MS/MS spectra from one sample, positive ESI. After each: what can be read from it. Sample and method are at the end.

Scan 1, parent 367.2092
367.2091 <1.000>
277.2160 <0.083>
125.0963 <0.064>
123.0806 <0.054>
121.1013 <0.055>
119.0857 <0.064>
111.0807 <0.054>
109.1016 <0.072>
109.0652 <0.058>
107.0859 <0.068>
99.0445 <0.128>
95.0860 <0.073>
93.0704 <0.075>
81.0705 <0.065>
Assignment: Small ions: 125.0963 C8H13O+, 123.0806 C8H11O+, 121.1013 C9H13+, 119.0857 C9H11+, 111.0807 C7H11O+, 109.1016 C8H13+, 109.0652 C7H9O+, 107.0859 C8H11+, 99.0445 C5H7O2+, 95.0860 C7H11+, 93.0704 C7H9+, 81.0705 C6H9+. RT = 3.6 min

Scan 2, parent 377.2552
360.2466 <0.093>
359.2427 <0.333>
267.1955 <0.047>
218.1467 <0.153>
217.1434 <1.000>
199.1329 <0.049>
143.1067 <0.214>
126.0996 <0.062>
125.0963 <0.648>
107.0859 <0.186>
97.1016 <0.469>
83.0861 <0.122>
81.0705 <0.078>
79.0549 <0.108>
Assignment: Candidate ion formulas, none certain: C19H37O7+ 0.73; C20H33N4O3+ 0.18. Top candidate: [M+H]+ of C19H36O7. If C19H37O7+: fragment formulas: 359.2427 C19H35O6+, 267.1955 C16H27O3+, 217.1434 C11H21O4+, 199.1329 C11H19O3+, 143.1067 C8H15O2+, 125.0963 C8H13O+, 107.0859 C8H11+, 97.1016 C7H13+, 83.0861 C6H11+, 81.0705 C6H9+, 79.0549 C6H7+. RT = 3.6 min

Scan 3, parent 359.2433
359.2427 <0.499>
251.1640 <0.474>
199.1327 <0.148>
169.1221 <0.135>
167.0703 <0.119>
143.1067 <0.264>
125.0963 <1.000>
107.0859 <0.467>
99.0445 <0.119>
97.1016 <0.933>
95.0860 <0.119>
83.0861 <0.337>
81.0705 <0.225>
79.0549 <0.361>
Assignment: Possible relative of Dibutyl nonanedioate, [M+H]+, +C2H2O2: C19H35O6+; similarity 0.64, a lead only. Candidate ion formulas, none certain: C19H35O6+ 0.76. Top candidate: [M+H]+ of C19H34O6. If C19H35O6+: assigned ions: 199.1327 C11H19O3+, 169.1221 C10H17O2+, 167.0703 C9H11O3+, 143.1067 C8H15O2+, 125.0963 C8H13O+, 107.0859 C8H11+, 99.0445 C5H7O2+, 97.1016 C7H13+, 95.0860 C7H11+, 83.0861 C6H11+, 81.0705 C6H9+, 79.0549 C6H7+. RT = 3.6 min

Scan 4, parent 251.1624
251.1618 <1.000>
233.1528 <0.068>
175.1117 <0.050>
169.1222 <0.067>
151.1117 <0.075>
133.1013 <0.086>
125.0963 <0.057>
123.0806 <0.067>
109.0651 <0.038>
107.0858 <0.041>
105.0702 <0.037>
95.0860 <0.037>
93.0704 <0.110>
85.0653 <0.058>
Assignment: Candidate ion formulas, none certain: C13H24NaO3+ 0.13. Neutral losses: H2O to 233.1528. Small ions: 133.1013 C10H13+, 125.0963 C8H13O+, 123.0806 C8H11O+, 95.0860 C7H11+, 85.0653 C5H9O+. RT = 3.6 min

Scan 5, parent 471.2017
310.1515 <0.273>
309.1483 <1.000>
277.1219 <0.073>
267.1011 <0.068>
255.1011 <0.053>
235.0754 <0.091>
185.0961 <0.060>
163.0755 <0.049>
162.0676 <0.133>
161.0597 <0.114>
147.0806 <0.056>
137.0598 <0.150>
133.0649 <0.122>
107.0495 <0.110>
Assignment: Best ion formula, uncertain: C26H31O8+. RT = 3.6 min.
Fragment ions: 107.0495 C7H7O+ | 133.0649 C9H9O+ | 137.0598 C8H9O2+ | 147.0806 C10H11O+ | 161.0597 C10H9O2+ | 162.0676 C10H10O2+• | 163.0755 C10H11O2+ | 185.0961 C13H13O+ | 235.0754 C16H11O2+ | 255.1011 C16H15O3+ | 267.1011 C17H15O3+ | 277.1219 C19H17O2+ | 309.1483 C20H21O3+

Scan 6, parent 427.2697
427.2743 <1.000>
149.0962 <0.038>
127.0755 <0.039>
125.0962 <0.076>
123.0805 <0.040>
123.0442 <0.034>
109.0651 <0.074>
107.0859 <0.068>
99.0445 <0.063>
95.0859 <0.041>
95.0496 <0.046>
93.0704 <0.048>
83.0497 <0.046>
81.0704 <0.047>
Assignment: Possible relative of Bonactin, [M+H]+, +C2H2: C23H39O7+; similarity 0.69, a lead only. Candidate ion formulas, none certain: C23H39O7+ 0.79; C24H35N4O3+ 0.21. If C23H39O7+: fragment formulas: 149.0962 C10H13O+, 127.0755 C7H11O2+, 125.0962 C8H13O+, 123.0805 C8H11O+, 123.0442 C7H7O2+, 109.0651 C7H9O+, 107.0859 C8H11+, 99.0445 C5H7O2+, 95.0859 C7H11+, 95.0496 C6H7O+, 93.0704 C7H9+, 83.0497 C5H7O+, 81.0704 C6H9+. RT = 3.6 min

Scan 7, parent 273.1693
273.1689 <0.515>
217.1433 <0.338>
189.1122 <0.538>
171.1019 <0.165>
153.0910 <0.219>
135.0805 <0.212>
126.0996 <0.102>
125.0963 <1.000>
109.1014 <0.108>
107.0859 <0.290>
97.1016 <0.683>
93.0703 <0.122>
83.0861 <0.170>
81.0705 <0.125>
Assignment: Ion C14H25O5+, likely [M+H]+ of C14H24O5; structure open. RT = 3.6 min.
Fragment ions: 81.0705 C6H9+ | 83.0861 C6H11+ | 93.0703 C7H9+ | 97.1016 C7H13+ | 107.0859 C8H11+ | 109.1014 C8H13+ | 125.0963 C8H13O+ | 135.0805 C9H11O+ | 153.0910 C9H13O2+ | 171.1019 C9H15O3+ | 189.1122 C9H17O4+ loss of C5H8O | 217.1433 C11H21O4+ loss of C3H4O | 273.1689 C14H25O5+ (precursor)

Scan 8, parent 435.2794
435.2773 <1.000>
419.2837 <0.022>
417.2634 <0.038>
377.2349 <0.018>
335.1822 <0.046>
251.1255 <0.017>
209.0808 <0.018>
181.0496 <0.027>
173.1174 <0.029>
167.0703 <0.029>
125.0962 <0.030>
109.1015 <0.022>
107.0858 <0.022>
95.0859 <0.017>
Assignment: Small ions: 109.1015 C8H13+, 107.0858 C8H11+, 95.0859 C7H11+. RT = 3.6 min

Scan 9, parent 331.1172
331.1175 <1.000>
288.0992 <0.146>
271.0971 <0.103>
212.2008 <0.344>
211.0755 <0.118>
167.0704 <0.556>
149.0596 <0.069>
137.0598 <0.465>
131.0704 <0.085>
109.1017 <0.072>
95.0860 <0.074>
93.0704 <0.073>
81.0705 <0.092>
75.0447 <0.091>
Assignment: Ion C18H19O6+, likely [M+H]+ of C18H18O6; structure open. RT = 3.7 min.
Fragment ions: 75.0447 C3H7O2+ | 81.0705 C6H9+ | 93.0704 C7H9+ | 95.0860 C7H11+ | 109.1017 C8H13+ | 131.0704 C6H11O3+ | 137.0598 C8H9O2+ | 149.0596 C9H9O2+ | 167.0704 C9H11O3+ | 211.0755 C14H11O2+ | 271.0971 C16H15O4+ loss of C2H4O2 | 288.0992 C16H16O5+• | 331.1175 C18H19O6+ (precursor)

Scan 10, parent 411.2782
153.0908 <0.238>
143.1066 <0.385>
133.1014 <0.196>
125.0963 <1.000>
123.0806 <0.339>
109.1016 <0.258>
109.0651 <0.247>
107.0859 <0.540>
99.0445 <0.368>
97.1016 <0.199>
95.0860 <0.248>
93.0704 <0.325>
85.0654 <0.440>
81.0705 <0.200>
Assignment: Small ions: 133.1014 C10H13+, 125.0963 C8H13O+, 123.0806 C8H11O+, 109.1016 C8H13+, 109.0651 C7H9O+, 107.0859 C8H11+, 99.0445 C5H7O2+, 97.1016 C7H13+, 95.0860 C7H11+, 93.0704 C7H9+, 85.0654 C5H9O+, 81.0705 C6H9+. RT = 3.7 min

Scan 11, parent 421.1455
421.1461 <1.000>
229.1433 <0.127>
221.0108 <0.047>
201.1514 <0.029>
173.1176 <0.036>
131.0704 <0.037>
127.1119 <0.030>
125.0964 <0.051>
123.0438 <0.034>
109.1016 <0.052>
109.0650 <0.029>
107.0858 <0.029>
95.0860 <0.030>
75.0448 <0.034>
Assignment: Candidate ion formulas, none certain: C16H25N2O11+ 0.58. Top candidate: [M+H]+ of C16H24N2O11. If C16H25N2O11+: fragments: 229.1433 C12H21O4+, 173.1176 C9H17O3+, 131.0704 C6H11O3+, 127.1119 C8H15O+, 125.0964 C8H13O+, 123.0438 C7H7O2+, 109.1016 C8H13+, 109.0650 C7H9O+, 107.0858 C8H11+, 95.0860 C7H11+, 75.0448 C3H7O2+. RT = 3.7 min

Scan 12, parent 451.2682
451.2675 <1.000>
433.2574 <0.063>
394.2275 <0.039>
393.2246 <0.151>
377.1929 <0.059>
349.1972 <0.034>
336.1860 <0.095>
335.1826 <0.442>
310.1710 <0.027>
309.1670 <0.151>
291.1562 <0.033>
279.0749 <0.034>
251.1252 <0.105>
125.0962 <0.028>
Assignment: Candidate ion formulas, none certain: C23H40NaO7+ 0.20. Neutral losses: H2O to 433.2574. Small ions: 125.0962 C8H13O+. RT = 3.7 min

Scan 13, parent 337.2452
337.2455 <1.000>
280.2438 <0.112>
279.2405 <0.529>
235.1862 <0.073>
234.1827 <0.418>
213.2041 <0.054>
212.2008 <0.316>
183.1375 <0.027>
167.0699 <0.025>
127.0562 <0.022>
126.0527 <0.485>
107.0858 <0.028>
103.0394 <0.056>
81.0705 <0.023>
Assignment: [M+Na]+ of C17H34N2O3; best candidate, uncertain: 2-[3-(decanoylamino)propyl-dimethylazaniumyl]acetate, CCCCCCCCCC(=O)NCCC[N+](C)(C)CC(=O)[O-]. A better scan would help confirm this. RT = 3.7 min.
Structure candidates for C17H34N2O3 [M+Na]+, most likely first: 2-[3-(decanoylamino)propyl-dimethylazaniumyl]acetate, CCCCCCCCCC(=O)NCCC[N+](C)(C)CC(=O)[O-], p=0.63 | other, p=0.37
Fragment ions: 81.0705 C6H9+ | 103.0394 C4H7O3+ | 107.0858 C8H11+ | 126.0527 C4H9NNaO2+ | 167.0699 C9H11O3+ | 183.1375 C11H19O2+ | 212.2008 C13H26NO+ | 234.1827 C13H25NNaO+ | 279.2405 C15H32N2NaO+ loss of C2H2O2 | 337.2455 C17H34N2NaO3+ (precursor)

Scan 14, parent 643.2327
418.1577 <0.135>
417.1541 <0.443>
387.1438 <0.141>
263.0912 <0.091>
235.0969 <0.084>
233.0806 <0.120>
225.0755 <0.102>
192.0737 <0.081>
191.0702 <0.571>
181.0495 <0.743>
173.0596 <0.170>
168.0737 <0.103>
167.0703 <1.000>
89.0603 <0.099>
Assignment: Small ions: 89.0603 C4H9O2+. RT = 3.7 min

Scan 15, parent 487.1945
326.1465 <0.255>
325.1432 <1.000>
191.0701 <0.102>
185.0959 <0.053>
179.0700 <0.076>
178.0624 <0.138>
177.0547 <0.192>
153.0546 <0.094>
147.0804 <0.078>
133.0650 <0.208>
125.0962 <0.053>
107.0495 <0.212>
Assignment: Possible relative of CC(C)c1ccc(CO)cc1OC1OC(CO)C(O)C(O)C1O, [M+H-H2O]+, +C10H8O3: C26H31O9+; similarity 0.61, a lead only. Neutral losses: C6H10O5 to 325.1432. Small ions: 125.0962 C8H13O+, 107.0495 C7H7O+. RT = 3.7 min

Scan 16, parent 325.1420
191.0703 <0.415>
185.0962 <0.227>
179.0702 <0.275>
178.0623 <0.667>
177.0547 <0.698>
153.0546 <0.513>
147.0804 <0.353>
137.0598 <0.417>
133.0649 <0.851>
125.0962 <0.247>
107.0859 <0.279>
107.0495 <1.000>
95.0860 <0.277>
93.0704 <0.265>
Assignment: Candidate ion formulas, none certain: C20H21O4+ 0.28; C13H26O7P+ 0.12. Small ions: 125.0962 C8H13O+, 107.0859 C8H11+, 107.0495 C7H7O+, 95.0860 C7H11+, 93.0704 C7H9+. RT = 3.7 min

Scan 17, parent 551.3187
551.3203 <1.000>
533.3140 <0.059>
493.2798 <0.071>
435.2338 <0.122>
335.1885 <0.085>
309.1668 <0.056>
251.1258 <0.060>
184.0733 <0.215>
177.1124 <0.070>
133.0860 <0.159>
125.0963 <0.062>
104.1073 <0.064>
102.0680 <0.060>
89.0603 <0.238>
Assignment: Small ions: 125.0963 C8H13O+, 104.1073 C5H14NO+, 89.0603 C4H9O2+. RT = 3.7 min

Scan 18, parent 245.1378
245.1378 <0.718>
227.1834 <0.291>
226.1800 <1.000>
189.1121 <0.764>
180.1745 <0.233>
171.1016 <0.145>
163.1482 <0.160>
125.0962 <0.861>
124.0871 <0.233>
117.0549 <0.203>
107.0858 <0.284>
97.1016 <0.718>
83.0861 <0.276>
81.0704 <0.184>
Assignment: Best ion formula, uncertain: C12H21O5+. RT = 3.8 min.
Fragment ions: 81.0704 C6H9+ | 83.0861 C6H11+ | 97.1016 C7H13+ | 107.0858 C8H11+ | 117.0549 C5H9O3+ | 125.0962 C8H13O+ | 171.1016 C9H15O3+ loss of C3H6O2 | 189.1121 C9H17O4+ loss of C3H4O | 245.1378 C12H21O5+ (precursor)

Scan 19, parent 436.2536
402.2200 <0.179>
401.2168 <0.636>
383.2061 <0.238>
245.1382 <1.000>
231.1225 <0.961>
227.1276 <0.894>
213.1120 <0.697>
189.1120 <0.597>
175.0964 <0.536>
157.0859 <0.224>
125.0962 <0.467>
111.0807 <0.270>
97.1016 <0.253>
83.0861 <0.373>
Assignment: Best ion formula, uncertain: C20H38NO9+. RT = 3.8 min.
Fragment ions: 83.0861 C6H11+ | 97.1016 C7H13+ | 111.0807 C7H11O+ | 125.0962 C8H13O+ | 157.0859 C8H13O3+ | 175.0964 C8H15O4+ | 189.1120 C9H17O4+ | 213.1120 C11H17O4+ | 227.1276 C12H19O4+ | 231.1225 C11H19O5+ | 245.1382 C12H21O5+ | 383.2061 C20H31O7+ loss of 2 H2O + NH3 | 401.2168 C20H33O8+ loss of H2O + NH3

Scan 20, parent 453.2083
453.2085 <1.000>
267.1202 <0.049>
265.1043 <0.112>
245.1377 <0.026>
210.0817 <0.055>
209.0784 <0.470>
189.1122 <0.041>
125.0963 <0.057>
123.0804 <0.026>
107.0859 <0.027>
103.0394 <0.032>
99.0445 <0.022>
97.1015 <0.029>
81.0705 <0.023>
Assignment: Ion C21H34NaO9+, likely [M+Na]+ of C21H34O9; structure open. RT = 3.8 min.
Fragment ions: 81.0705 C6H9+ | 97.1015 C7H13+ | 99.0445 C5H7O2+ | 103.0394 C4H7O3+ | 107.0859 C8H11+ | 123.0804 C8H11O+ | 125.0963 C8H13O+ | 189.1122 C9H17O4+ | 209.0784 C9H14NaO4+ | 245.1377 C12H21O5+ | 265.1043 C12H18NaO5+ | 267.1202 C12H20NaO5+ | 453.2085 C21H34NaO9+ (precursor)

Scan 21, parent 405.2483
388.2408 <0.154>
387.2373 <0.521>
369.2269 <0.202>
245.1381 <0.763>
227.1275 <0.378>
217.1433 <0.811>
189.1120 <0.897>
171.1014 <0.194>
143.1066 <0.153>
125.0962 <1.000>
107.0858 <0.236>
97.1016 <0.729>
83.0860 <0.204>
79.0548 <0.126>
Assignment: Best ion formula, uncertain: C20H37O8+. RT = 3.8 min.
Fragment ions: 79.0548 C6H7+ | 83.0860 C6H11+ | 97.1016 C7H13+ | 107.0858 C8H11+ | 125.0962 C8H13O+ | 143.1066 C8H15O2+ | 171.1014 C9H15O3+ | 189.1120 C9H17O4+ | 217.1433 C11H21O4+ | 227.1275 C12H19O4+ | 245.1381 C12H21O5+ | 369.2269 C20H33O6+ loss of 2 H2O | 387.2373 C20H35O7+ loss of H2O

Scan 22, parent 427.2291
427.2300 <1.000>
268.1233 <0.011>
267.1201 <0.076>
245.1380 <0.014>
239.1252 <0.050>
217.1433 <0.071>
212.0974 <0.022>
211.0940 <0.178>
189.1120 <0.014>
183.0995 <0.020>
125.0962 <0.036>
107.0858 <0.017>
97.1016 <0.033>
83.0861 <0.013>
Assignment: Best ion formula, uncertain: C20H36NaO8+. RT = 3.8 min.
Fragment ions: 83.0861 C6H11+ | 97.1016 C7H13+ | 107.0858 C8H11+ | 125.0962 C8H13O+ | 183.0995 C8H16NaO3+ | 189.1120 C9H17O4+ | 211.0940 C9H16NaO4+ | 217.1433 C11H21O4+ | 239.1252 C11H20NaO4+ | 245.1380 C12H21O5+ | 267.1201 C12H20NaO5+ | 427.2300 C20H36NaO8+ (precursor)

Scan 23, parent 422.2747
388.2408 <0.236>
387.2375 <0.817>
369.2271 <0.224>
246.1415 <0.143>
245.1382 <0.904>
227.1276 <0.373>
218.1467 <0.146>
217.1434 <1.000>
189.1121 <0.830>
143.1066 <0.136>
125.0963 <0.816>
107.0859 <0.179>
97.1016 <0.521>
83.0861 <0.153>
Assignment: Best ion formula, uncertain: C20H40NO8+. RT = 3.8 min.
Fragment ions: 83.0861 C6H11+ | 97.1016 C7H13+ | 107.0859 C8H11+ | 125.0963 C8H13O+ | 143.1066 C8H15O2+ | 189.1121 C9H17O4+ | 217.1434 C11H21O4+ | 227.1276 C12H19O4+ | 245.1382 C12H21O5+ | 369.2271 C20H33O6+ loss of 2 H2O + NH3 | 387.2375 C20H35O7+ loss of H2O + NH3

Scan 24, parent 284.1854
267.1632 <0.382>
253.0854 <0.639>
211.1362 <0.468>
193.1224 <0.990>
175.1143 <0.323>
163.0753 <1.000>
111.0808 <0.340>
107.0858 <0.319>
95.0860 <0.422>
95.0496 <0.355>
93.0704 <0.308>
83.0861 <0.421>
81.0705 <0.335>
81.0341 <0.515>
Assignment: The ion is C15H26NO4+. RT = 3.8 min.
Fragment ions: 81.0341 C5H5O+ | 81.0705 C6H9+ | 83.0861 C6H11+ | 93.0704 C7H9+ | 95.0496 C6H7O+ | 95.0860 C7H11+ | 107.0858 C8H11+ | 111.0808 C7H11O+ | 193.1224 C12H17O2+ loss of C3H9NO2 | 211.1362 C15H17N+•

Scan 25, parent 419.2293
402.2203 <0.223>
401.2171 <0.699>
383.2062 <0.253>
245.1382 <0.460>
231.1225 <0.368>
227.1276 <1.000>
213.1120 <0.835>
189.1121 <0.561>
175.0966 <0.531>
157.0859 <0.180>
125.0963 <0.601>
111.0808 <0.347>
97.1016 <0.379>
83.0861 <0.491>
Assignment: Best ion formula, uncertain: C20H35O9+. RT = 3.8 min.
Fragment ions: 83.0861 C6H11+ | 97.1016 C7H13+ | 111.0808 C7H11O+ | 125.0963 C8H13O+ | 157.0859 C8H13O3+ | 175.0966 C8H15O4+ | 189.1121 C9H17O4+ | 213.1120 C11H17O4+ | 227.1276 C12H19O4+ | 231.1225 C11H19O5+ | 245.1382 C12H21O5+ | 383.2062 C20H31O7+ loss of 2 H2O | 401.2171 C20H33O8+ loss of H2O

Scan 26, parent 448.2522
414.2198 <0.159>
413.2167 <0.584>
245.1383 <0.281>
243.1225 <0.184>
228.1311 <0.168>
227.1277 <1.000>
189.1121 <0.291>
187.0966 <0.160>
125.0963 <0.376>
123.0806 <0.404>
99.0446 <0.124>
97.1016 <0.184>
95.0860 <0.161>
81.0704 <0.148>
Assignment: Best ion formula, uncertain: C21H38NO9+. RT = 3.8 min.
Fragment ions: 81.0704 C6H9+ | 95.0860 C7H11+ | 97.1016 C7H13+ | 99.0446 C5H7O2+ | 123.0806 C8H11O+ | 125.0963 C8H13O+ | 187.0966 C9H15O4+ | 189.1121 C9H17O4+ | 227.1277 C12H19O4+ | 243.1225 C12H19O5+ | 245.1383 C12H21O5+ | 413.2167 C21H33O8+ loss of H2O + NH3

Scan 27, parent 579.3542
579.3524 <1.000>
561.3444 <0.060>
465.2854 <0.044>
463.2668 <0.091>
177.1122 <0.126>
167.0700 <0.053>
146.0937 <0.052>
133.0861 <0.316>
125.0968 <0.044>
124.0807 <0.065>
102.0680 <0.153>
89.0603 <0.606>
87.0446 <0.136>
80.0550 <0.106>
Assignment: Candidate ion formulas, none certain: C32H51O9+ 0.76. If C32H51O9+: assigned ions: 561.3444 C32H49O8+, 465.2854 C26H41O7+, 167.0700 C9H11O3+, 125.0968 C8H13O+, 87.0446 C4H7O2+. RT = 3.8 min

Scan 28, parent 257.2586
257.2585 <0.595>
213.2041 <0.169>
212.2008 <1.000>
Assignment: [M+H]+ of C15H32N2O, probably N-[3-(dimethylamino)propyl]decanamide, CCCCCCCCCC(=O)NCCCN(C)C. Likely class: Fatty Acyls. RT = 3.9 min.
Structure candidates for C15H32N2O [M+H]+, most likely first: N-[3-(dimethylamino)propyl]decanamide, CCCCCCCCCC(=O)NCCCN(C)C, p=0.79 | other, p=0.21
Fragment ions: 212.2008 C13H26NO+ loss of C2H7N | 257.2585 C15H33N2O+ (precursor)

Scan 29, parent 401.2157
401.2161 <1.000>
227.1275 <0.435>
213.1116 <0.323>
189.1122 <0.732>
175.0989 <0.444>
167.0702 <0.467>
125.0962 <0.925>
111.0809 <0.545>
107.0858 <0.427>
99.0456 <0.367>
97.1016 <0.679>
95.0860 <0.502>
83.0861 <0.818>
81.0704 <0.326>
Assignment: Best ion formula, uncertain: C20H33O8+. This ion alone may not settle the call. RT = 3.9 min.
Fragment ions: 81.0704 C6H9+ | 83.0861 C6H11+ | 95.0860 C7H11+ | 97.1016 C7H13+ | 107.0858 C8H11+ | 111.0809 C7H11O+ | 125.0962 C8H13O+ | 167.0702 C9H11O3+ | 189.1122 C9H17O4+ | 213.1116 C11H17O4+ | 227.1275 C12H19O4+ | 401.2161 C20H33O8+ (precursor)

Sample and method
Sample origin: Homo sapiens
Acquired on: Q Exactive
Preparation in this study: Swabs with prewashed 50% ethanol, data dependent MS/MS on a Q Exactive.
Extract: 50% ethanol swab
Material: skin or object surface swab
Title: MS Group 4 Person 4.1 through 4.4
Accession: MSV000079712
